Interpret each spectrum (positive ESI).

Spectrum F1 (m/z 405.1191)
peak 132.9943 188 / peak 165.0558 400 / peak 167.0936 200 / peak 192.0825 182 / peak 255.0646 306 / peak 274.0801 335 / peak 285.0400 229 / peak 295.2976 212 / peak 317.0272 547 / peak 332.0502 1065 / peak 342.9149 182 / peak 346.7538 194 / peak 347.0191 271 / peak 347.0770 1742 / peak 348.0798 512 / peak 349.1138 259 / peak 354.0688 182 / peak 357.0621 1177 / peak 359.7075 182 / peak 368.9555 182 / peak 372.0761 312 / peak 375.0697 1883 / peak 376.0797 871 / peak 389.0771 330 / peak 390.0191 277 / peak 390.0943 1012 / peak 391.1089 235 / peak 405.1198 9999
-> C20H21O9+; most likely C20H20O9 as [M+H]+. No structure assigned. Likely class: Flavonoids. Confidence 0.90. Elutes at 357 s.
Structure candidates for C20H20O9 [M+H]+, most likely first: 5,4'-Dihydroxy-3,6,7,8,3'-pentamethoxyflavone, COc1cc(-c2oc3c(OC)c(OC)c(OC)c(O)c3c(=O)c2OC)ccc1O (14%) | COc1ccc(-c2oc3c(OC)c(OC)c(O)c(O)c3c(=O)c2OC)cc1OC (9%) | 5,3'-dihydroxy-3,6,7,8,4'-pentamethoxyflavone, COc1ccc(-c2oc3c(OC)c(OC)c(OC)c(O)c3c(=O)c2OC)cc1O (6%) | 3,5-dihydroxy-6,7,8,3',4'-pentamethoxyflavone, COc1ccc(-c2oc3c(OC)c(OC)c(OC)c(O)c3c(=O)c2O)cc1OC (5%) | COc1cc(-c2oc3c(OC)c(OC)c(O)c(OC)c3c(=O)c2OC)ccc1O (5%) | none of these (61%)
Annotated peaks: 165.0558: C9H9O3+ | 255.0646: C15H11O4+ | 285.0400: C15H9O6+ | 317.0272: C15H9O8+ | 347.0770: C17H15O8+ | 357.0621: C18H13O8+ | 375.0697: C18H15O9+ | 405.1198: C20H21O9+ (precursor)

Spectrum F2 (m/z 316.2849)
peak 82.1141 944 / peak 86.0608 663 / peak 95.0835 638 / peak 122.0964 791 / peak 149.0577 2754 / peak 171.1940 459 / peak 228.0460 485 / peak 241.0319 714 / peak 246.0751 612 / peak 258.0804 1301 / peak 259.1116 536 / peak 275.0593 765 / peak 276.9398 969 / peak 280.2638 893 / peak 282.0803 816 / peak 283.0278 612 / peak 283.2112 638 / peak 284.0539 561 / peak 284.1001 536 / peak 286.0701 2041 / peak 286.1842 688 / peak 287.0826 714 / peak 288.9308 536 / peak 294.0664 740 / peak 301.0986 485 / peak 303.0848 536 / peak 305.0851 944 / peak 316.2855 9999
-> Best ion formula, uncertain: C18H38NO3+. A better scan would help confirm this. Elutes at 360 s.

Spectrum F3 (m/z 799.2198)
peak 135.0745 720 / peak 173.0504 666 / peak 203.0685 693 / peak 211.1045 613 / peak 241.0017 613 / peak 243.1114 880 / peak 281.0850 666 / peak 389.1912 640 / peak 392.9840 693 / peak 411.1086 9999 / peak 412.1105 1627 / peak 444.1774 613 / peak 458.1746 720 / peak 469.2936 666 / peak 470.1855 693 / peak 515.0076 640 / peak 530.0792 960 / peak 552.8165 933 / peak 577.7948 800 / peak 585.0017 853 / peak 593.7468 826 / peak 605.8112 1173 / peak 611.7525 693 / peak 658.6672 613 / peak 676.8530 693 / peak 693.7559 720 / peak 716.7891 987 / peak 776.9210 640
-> Composition C40H40NaO16+; not identified further. A better scan would help confirm this. Confidence 0.96. Elutes at 362 s.
Structure candidates for C20H20O8 [2M+Na]+, most likely first: 5-Demethylnobiletin, COc1ccc(-c2cc(=O)c3c(O)c(OC)c(OC)c(OC)c3o2)cc1OC (12%) | none of these (88%)

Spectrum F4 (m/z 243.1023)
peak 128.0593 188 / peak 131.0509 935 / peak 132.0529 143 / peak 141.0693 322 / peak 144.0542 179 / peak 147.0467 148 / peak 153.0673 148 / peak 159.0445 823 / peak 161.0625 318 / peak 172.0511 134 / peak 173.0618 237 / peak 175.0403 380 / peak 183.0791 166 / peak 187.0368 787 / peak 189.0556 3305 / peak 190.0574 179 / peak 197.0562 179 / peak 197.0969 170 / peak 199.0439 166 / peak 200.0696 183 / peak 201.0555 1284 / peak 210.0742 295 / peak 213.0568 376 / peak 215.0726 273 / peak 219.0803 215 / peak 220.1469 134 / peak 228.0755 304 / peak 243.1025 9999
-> Composition C15H15O3+; not identified further. A better scan would help confirm this. Confidence 0.97. Elutes at 362 s.
Structure candidates for C15H16O4 [M+H-H2O]+, most likely first: Auraptenol, C=C(C)C(O)Cc1c(OC)ccc2ccc(=O)oc12 (17%) | Micromarin F, COc1ccc2ccc(=O)oc2c1CC=C(C)CO (8%) | none of these (75%)
Annotated peaks: 141.0693: C11H9+ | 159.0445: C10H7O2+ | 175.0403: C10H7O3+ | 183.0791: C13H11O+ | 189.0556: C11H9O3+ | 197.0969: C14H13O+ | 201.0555: C12H9O3+ | 243.1025: C15H15O3+ (precursor)

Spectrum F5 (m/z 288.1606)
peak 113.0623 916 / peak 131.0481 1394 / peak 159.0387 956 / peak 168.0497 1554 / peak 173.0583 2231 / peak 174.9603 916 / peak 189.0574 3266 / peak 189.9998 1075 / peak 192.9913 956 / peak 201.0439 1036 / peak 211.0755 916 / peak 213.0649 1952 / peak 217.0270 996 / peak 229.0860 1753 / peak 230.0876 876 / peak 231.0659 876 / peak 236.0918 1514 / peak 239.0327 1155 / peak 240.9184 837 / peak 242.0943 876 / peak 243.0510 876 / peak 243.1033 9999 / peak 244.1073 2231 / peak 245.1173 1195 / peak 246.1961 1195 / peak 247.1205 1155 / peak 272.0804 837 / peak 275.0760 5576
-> C17H22NO3+; most likely C17H21NO3 as [M+H]+. No structure assigned. Elutes at 363 s.

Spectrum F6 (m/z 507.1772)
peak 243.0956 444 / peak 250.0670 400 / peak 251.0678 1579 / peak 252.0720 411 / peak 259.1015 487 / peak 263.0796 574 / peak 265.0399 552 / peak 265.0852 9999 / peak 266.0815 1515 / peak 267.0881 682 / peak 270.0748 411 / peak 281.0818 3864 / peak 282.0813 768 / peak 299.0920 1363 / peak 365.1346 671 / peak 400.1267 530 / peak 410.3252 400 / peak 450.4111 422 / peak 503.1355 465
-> Best ion formula, uncertain: C30H28NaO6+. A better scan would help confirm this. Confidence 0.84. Elutes at 366 s.
Annotated peaks: 281.0818: C17H13O4+ | 299.0920: C17H15O5+

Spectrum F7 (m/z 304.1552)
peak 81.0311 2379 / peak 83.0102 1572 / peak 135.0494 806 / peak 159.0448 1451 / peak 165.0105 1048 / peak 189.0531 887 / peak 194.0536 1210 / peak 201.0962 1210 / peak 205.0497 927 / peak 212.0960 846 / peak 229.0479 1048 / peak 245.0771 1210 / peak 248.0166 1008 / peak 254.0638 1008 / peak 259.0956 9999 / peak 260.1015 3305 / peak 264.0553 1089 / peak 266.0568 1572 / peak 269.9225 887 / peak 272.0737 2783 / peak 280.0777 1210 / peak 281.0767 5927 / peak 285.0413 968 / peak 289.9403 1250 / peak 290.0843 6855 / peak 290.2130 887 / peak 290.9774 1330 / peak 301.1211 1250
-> Best ion formula, uncertain: C17H22NO4+. A better scan would help confirm this. Much of the strong signal is not assigned to this ion. Elutes at 368 s.

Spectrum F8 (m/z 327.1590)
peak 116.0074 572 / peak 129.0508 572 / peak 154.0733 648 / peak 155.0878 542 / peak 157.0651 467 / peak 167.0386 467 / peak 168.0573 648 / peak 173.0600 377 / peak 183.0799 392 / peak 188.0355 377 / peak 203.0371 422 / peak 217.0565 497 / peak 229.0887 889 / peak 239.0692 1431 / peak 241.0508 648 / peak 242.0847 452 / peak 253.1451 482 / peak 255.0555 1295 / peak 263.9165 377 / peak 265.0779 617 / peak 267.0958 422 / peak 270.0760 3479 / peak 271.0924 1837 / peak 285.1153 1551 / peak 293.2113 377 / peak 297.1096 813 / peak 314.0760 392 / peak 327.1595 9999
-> Best ion formula, uncertain: C20H23O4+. A better scan would help confirm this. Elutes at 369 s.

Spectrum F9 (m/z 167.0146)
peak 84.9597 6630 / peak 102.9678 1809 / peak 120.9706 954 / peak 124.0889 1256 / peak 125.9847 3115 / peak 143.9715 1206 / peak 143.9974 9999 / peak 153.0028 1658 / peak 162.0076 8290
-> Probably not a sample metabolite as such: manganese adduct ion, MnC6H10NO+. Confidence 0.63. Elutes at 370 s.

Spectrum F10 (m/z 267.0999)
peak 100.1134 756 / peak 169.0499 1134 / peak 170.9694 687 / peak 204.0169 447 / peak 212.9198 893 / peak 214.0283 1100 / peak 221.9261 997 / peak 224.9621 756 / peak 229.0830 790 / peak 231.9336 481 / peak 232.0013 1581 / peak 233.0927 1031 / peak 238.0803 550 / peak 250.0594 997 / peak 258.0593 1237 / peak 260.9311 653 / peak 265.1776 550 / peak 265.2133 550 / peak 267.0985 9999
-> Composition C15H16NaO3+; not identified further. Another ion of the same compound would help confirm this. Elutes at 380 s.

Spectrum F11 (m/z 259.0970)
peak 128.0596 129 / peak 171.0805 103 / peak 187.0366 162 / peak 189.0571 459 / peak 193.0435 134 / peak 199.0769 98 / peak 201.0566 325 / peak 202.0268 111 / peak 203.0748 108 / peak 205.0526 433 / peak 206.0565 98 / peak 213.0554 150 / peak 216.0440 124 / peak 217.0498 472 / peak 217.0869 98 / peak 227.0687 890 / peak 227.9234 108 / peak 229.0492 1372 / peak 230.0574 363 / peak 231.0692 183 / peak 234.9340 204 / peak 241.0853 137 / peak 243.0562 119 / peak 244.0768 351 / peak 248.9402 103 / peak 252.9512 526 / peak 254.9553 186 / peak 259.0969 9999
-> C15H15O4+; most likely C15H14O4 as [M+H]+. No structure assigned. A better scan would help confirm this. Confidence 0.75. Elutes at 381 s.
Structure candidates for C15H14O4 [M+H]+, most likely first: 5-Methoxyseselin, COc1cc2c(c3oc(=O)ccc13)C=CC(C)(C)O2 (6%) | Luvangetin, COc1c2c(cc3ccc(=O)oc13)C=CC(C)(C)O2 (5%) | Alloxanthoxyletin, COc1cc2oc(=O)ccc2c2c1C=CC(C)(C)O2 (4%) | Xanthoxyletin, COc1c2c(cc3oc(=O)ccc13)OC(C)(C)C=C2 (3%) | none of these (82%)
Annotated peaks: 171.0805: C12H11O+ | 213.0554: C13H9O3+ | 217.0498: C12H9O4+ | 217.0869: C13H13O3+ | 227.0687: C14H11O3+ | 229.0492: C13H9O4+ | 241.0853: C15H13O3+ | 259.0969: C15H15O4+ (precursor)

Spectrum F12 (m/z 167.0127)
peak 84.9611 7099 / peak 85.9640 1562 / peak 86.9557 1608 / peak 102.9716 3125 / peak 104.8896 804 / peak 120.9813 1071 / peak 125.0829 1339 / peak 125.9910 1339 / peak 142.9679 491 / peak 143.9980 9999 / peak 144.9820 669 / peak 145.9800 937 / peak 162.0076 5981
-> Likely inorganic or metal-containing ion. Confidence 0.80. Elutes at 381 s.

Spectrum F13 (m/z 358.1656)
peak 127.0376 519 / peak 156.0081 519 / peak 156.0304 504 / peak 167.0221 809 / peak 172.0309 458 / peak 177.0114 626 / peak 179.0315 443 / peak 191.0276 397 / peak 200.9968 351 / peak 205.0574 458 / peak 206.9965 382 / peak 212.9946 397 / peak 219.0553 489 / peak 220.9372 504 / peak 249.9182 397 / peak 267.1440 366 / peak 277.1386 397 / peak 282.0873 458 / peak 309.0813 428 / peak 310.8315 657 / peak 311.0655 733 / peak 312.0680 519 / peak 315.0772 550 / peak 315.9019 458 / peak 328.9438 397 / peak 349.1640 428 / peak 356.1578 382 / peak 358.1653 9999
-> Best ion formula, uncertain: C20H24NO5+. A better scan would help confirm this. Elutes at 384 s.

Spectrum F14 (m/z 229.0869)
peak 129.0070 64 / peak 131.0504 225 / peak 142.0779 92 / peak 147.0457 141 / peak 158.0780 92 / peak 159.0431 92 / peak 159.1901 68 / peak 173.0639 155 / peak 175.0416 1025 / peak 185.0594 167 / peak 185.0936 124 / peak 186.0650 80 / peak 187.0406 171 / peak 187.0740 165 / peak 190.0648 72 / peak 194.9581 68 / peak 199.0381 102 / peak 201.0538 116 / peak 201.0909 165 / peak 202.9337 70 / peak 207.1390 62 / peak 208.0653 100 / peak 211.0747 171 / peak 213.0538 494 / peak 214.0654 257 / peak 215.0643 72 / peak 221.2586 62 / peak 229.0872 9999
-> Composition C14H13O3+; not identified further. A better scan would help confirm this. Elutes at 388 s.

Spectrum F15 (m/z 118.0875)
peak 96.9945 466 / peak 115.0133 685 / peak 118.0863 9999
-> Best ion formula, uncertain: C5H12NO2+. Elutes at 388 s.

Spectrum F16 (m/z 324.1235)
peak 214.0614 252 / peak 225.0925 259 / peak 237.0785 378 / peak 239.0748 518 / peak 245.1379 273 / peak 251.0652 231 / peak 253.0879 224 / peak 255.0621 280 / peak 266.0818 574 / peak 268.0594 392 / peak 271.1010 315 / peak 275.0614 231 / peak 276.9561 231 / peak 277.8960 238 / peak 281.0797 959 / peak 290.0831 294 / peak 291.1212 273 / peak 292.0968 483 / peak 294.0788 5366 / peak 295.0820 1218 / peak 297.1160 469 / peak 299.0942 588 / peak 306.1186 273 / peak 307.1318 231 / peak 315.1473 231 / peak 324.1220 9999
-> Composition C19H18NO4+; not identified further. Elutes at 395 s.

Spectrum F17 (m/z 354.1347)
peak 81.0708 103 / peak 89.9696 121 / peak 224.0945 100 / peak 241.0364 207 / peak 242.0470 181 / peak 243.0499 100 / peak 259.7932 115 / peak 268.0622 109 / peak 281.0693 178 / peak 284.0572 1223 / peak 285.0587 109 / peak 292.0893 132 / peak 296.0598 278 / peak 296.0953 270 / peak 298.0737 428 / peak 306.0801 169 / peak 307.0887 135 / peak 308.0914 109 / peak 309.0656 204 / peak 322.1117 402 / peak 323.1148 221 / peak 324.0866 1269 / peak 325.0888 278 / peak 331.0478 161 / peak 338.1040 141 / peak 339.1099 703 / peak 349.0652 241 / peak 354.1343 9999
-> Composition C20H20NO5+; not identified further. A better scan would help confirm this. Confidence 0.97. Elutes at 396 s.
Annotated peaks: 81.0708: C6H9+ | 268.0622: C15H10NO4+ | 284.0572: C15H10NO5+ | 308.0914: C18H14NO4+ | 324.0866: C18H14NO5+ | 338.1040: C19H16NO5+ | 354.1343: C20H20NO5+ (precursor)

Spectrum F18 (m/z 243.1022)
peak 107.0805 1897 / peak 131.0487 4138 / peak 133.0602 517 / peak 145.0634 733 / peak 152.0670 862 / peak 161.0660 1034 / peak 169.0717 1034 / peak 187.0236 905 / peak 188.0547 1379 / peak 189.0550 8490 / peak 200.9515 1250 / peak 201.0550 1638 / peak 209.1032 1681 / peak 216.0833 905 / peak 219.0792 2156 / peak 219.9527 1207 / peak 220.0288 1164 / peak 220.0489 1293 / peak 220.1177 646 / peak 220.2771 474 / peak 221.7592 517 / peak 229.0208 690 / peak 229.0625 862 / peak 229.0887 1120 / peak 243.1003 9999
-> Best ion formula, uncertain: C15H15O3+. Possibly formed in the source. Elutes at 396 s.

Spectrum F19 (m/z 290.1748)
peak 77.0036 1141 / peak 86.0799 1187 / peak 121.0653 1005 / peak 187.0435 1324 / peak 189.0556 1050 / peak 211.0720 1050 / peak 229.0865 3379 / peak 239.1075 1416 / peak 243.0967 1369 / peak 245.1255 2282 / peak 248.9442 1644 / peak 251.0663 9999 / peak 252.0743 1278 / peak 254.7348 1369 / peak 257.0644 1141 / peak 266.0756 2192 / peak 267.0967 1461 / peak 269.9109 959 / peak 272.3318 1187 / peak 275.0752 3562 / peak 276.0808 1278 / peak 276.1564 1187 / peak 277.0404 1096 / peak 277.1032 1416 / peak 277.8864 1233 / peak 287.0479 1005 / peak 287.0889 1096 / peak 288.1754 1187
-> Composition C17H24NO3+; not identified further. A better scan would help confirm this. Much of the strong signal is not assigned to this ion. Elutes at 400 s.

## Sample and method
Species: Citrus sinensis
Mass spectrometer: maXis 4G
Study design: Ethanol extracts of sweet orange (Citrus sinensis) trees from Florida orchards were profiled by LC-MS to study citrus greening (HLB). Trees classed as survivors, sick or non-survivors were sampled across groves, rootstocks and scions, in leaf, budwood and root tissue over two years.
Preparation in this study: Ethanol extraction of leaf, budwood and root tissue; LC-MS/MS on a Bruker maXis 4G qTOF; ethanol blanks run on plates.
Strain: Hamlin scion
Setting: orchard grove
Extract: ethanol
Disease rating: 1
Genotype: rootstock Swingle
Material: Leaf
Project: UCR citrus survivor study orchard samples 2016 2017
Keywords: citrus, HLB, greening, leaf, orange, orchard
